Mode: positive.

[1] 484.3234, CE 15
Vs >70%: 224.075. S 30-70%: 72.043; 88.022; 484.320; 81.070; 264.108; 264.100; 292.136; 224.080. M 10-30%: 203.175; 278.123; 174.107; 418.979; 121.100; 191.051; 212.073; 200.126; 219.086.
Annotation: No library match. No confident formula. Retention 11.4 min.

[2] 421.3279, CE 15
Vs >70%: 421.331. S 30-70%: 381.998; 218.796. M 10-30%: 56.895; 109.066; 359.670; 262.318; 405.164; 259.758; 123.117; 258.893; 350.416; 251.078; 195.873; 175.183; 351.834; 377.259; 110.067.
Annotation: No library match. No confident formula. Retention 11.5 min.

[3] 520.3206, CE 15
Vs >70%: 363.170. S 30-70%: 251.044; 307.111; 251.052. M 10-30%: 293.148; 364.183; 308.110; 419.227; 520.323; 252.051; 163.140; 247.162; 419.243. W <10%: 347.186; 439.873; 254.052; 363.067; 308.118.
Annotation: Tentative composition C31H47NNaO2S+. Another ion of the same compound would help confirm this. Retention 11.7 min.

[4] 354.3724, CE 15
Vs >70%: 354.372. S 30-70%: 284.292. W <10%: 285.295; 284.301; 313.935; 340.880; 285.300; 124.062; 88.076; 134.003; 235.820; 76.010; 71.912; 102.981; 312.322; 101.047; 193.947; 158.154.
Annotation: Tentative composition C23H48NO+. Retention 11.4 min.

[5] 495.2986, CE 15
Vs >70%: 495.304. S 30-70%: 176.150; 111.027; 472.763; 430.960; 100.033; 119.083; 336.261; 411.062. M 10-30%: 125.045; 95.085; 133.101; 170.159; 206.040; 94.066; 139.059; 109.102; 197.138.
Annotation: Ion formula C29H45NaO3P+; adduct and structure open. Another ion of the same compound would help confirm this. Some main peaks are unassigned, so the spectrum may be mixed. Retention 10.8 min.

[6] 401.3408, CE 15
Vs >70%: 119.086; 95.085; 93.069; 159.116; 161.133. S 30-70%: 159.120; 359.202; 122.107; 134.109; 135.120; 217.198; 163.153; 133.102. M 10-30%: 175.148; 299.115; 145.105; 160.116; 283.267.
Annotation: Tentative composition C27H45O2+. (p = 0.89). Retention 10.9 min.
Fragment ions: 93.069 C7H9+ | 95.085 C7H11+ | 119.086 C9H11+ | 133.102 C10H13+ | 134.109 C10H14+• | 159.116 C12H15+ | 161.133 C12H17+ | 175.148 C13H19+
Structure candidates, most likely first: cholest-5-ene-3beta,7alpha,26-triol, CC(CO)CCCC(C)C1CCC2C3C(O)C=C4CC(O)CCC4(C)C3CCC12C as [M+H-H2O]+ (10%) | Calcidiol, C=C1CCC(O)CC1=CC=C1CCCC2(C)C1CCC2C(C)CCCC(C)(C)O as [M+H]+ (8%) | 20,22-dihydroxycholesterol, CC(C)CCC(O)C(C)(O)C1CCC2C3CC=C4CC(O)CCC4(C)C3CCC21C as [M+H-H2O]+ (5%) | 24S,25-dihydroxycholesterol, CC(CCC(O)C(C)(C)O)C1CCC2C3CC=C4CC(O)CCC4(C)C3CCC12C as [M+H-H2O]+ (4%) | other (73%)

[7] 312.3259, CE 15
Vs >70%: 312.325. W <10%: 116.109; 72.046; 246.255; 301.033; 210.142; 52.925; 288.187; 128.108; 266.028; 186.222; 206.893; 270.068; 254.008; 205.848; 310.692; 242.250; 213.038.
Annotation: Ion formula C20H42NO+; adduct and structure open. A better scan would help confirm this. Retention 11.3 min.

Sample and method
MS platform: Waters SYNAPT G2-S
